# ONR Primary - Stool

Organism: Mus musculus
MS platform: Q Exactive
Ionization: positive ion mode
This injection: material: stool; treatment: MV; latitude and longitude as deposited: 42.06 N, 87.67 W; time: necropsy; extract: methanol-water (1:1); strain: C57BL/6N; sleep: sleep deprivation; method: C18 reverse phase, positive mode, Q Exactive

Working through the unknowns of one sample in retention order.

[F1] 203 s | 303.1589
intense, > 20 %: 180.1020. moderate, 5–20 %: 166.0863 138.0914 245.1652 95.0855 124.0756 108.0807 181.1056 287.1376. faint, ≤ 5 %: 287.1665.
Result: Best ion formula, uncertain: C18H23O4+. Another ion of the same compound would help confirm this. Much of the strong signal is not assigned to this ion.

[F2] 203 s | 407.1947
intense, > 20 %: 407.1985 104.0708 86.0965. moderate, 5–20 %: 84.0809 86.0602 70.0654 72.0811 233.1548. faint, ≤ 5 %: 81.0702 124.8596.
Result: Small ions: 104.0708 C4H10NO2+, 86.0965 C5H12N+, 86.0602 C4H8NO+, 84.0809 C5H10N+, 81.0702 C6H9+, 72.0811 C4H10N+, 70.0654 C4H8N+. Possible markers: 86.0965 (leucine or isoleucine immonium), 84.0809 (lysine or pipecolate immonium).

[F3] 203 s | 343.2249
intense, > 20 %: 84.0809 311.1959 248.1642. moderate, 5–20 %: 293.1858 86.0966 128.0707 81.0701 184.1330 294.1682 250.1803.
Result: Small ions: 128.0707 C6H10NO2+, 86.0966 C5H12N+, 84.0809 C5H10N+, 81.0701 C6H9+. Possible markers: 84.0809 (lysine or pipecolate immonium).
